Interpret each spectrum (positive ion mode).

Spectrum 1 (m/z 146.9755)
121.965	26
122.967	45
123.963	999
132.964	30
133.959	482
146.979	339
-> Reads as inorganic or metal-containing ion. Eluted at 623 s.

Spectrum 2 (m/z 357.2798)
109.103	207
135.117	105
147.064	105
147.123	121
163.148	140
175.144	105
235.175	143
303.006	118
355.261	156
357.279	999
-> Ion formula C24H37O2+; adduct and structure open. This scan alone may not settle the call. Eluted at 616 s.

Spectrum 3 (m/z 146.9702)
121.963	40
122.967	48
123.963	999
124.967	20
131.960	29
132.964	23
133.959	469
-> Reads as inorganic or metal-containing ion. Eluted at 617 s.

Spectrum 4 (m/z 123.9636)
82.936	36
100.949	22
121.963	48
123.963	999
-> Reads as inorganic or metal-containing ion. Eluted at 626 s.

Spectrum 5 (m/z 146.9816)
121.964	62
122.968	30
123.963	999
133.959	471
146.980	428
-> Reads as inorganic or metal-containing ion. Eluted at 619 s.

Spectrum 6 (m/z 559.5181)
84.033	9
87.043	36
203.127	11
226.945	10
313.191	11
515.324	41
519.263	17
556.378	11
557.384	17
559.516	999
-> Tentative composition C34H68N2NaO2+. This ion alone may not settle the call. Eluted at 627 s.

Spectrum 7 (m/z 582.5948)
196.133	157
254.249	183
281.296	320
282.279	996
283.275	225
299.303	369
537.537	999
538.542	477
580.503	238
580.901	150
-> Tentative composition C36H76N3O2+. This scan alone may not settle the call. Eluted at 631 s.

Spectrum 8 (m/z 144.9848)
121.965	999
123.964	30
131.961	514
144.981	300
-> Probably not a sample metabolite as such: chromium adduct ion, CrC2H7NO3+. Eluted at 627 s.

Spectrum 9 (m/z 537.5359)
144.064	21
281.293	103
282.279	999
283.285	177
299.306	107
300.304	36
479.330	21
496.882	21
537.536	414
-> Tentatively N-[2-(hexadecanoylamino)ethyl]hexadecanamide, CCCCCCCCCCCCCCCC(=O)NCCNC(=O)CCCCCCCCCCCCCCC or a related isomer (C34H68N2O2, [M+H]+). This scan alone may not settle the call. Eluted at 627 s.
Peak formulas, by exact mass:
- m/z 281.293 C18H37N2+
- m/z 282.279 C18H36NO+
- m/z 537.536 C34H69N2O2+ precursor
Structure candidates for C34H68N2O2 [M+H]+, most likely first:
- N-[2-(hexadecanoylamino)ethyl]hexadecanamide, CCCCCCCCCCCCCCCC(=O)NCCNC(=O)CCCCCCCCCCCCCCC: 63%
- something else: 37%

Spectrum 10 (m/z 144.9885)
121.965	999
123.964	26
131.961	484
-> Reads as inorganic or metal-containing ion. Eluted at 625 s.

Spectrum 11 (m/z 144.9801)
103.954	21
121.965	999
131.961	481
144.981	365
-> Reads as inorganic or metal-containing ion. Eluted at 628 s.

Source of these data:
Source: Homo sapiens
MS platform: maXis impact HD
Method: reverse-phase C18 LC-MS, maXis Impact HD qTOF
Extract: 90% ethanol-water
Material: stool (fecal swab)
Study: American Gut Phase 1 - Metabolomics
Keywords: human, stool, fecal, metabolome
